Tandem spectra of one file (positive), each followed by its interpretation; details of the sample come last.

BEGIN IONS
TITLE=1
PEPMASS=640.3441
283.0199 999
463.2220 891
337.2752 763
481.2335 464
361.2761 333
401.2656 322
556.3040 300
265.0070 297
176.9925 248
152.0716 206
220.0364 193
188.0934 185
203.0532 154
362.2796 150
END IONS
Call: Ion formula probably C29H55NO12P+. RT = 364 s

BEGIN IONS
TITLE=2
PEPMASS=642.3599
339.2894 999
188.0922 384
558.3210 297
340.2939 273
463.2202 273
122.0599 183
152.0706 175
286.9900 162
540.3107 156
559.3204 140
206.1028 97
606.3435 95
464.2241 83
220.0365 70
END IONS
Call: No confident formula. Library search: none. RT = 383 s

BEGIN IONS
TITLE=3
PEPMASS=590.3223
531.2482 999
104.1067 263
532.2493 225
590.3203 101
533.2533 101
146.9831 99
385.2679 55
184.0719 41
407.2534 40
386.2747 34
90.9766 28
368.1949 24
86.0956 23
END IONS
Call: Tentatively the lipid LPC 22:6 (C30H50NO7P, [M+Na]+). RT = 377 s.
Peak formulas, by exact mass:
590.3203 = C30H50NNaO7P+ precursor
531.2482 = C27H41NaO7P+ loss of C3H9N
104.1067 = C5H14NO+

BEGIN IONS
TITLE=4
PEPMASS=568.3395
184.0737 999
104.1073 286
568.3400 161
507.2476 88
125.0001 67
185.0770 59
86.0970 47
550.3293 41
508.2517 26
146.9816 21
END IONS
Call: Probably LPC 22:6, C30H50NO7P, as [M+H]+. RT = 376 s.
Peak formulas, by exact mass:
568.3400 = C30H51NO7P+ precursor
550.3293 = C30H49NO6P+ loss of H2O
184.0737 = C5H15NO4P+
125.0001 = C2H6O4P+
104.1073 = C5H14NO+
86.0970 = C5H12N+

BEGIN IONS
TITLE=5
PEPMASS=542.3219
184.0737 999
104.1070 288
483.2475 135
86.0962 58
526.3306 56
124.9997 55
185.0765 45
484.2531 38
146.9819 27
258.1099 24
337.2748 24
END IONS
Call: The ion is C26H50NNaO7P+. This scan alone may not settle the call. RT = 375 s.
Peak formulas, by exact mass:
483.2475 = C23H41NaO7P+ loss of C3H9N
104.1070 = C5H14NO+
86.0962 = C5H12N+

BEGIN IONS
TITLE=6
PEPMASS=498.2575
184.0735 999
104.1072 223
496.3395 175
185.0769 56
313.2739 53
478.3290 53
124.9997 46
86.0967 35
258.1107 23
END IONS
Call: Candidate ion formulas, none certain: C25H37N3NaO6+ 0.12. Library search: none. RT = 385 s

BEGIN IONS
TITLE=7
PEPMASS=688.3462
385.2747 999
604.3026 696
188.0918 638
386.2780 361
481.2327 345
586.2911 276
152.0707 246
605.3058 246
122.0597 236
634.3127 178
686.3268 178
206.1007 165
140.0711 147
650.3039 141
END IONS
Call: [M+H]+ of C33H54NO12P; a weak lead is CCC=CCC=CCC=CCC=CCC=CCC=CCCC(=O)OC(CO)COP(=O)(O)OCCNCC1(O)OCC(O)C(O)C1O or something close to it. RT = 365 s.
Peak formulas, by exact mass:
634.3127 = C33H49NO9P+ loss of 3 H2O
604.3026 = C32H47NO8P+ loss of CH8O4
586.2911 = C29H47O10P+•
385.2747 = C25H37O3+
188.0918 = C8H14NO4+
152.0707 = C8H10NO2+
140.0711 = C7H10NO2+
122.0597 = C7H8NO+
Structure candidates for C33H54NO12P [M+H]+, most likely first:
0.37 CCC=CCC=CCC=CCC=CCC=CCC=CCCC(=O)OC(CO)COP(=O)(O)OCCNCC1(O)OCC(O)C(O)C1O
0.33 CCC=CCC=CCC=CCC=CCC=CCC=CCCC(=O)OCC(O)COP(=O)(O)OCCNCC1(O)OCC(O)C(O)C1O
0.30 not listed

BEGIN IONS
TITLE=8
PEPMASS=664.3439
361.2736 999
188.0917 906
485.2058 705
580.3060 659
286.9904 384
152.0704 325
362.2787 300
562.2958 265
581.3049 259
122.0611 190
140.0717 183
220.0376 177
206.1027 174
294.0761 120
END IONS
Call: C31H55NO12P+; most likely C31H54NO12P as [M+H]+. No structure assigned. RT = 365 s.
Peak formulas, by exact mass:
361.2736 = C23H37O3+
294.0761 = C17H12NO4+
220.0376 = C7H11NO5P+
206.1027 = C8H16NO5+
188.0917 = C8H14NO4+
152.0704 = C8H10NO2+
140.0717 = C7H10NO2+
122.0611 = C7H8NO+
Structure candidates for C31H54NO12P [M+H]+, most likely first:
0.14 CCCCCC=CCC=CCC=CCC=CCCCC(=O)OC(CO)COP(=O)(O)OCCNCC1(O)OCC(O)C(O)C1O (in silico)
0.06 CCCCCC=CCC=CCC=CCC=CCCCC(=O)OCC(O)COP(=O)(O)OCCNCC1(O)OCC(O)C(O)C1O (in silico)
0.80 not listed

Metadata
Organism or sample type: Mus musculus
Instrument: maXis
Preparation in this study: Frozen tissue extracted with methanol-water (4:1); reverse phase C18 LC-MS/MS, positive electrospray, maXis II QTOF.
This injection: material: liver; method: C18 reverse phase, ESI positive, maXis II; medium: normal chow; treatment: gavage of labeled Phe-CA; sex: male; extract: methanol-water (4:1); latitude and longitude as deposited: 32.88 N, 117.23 W
Study: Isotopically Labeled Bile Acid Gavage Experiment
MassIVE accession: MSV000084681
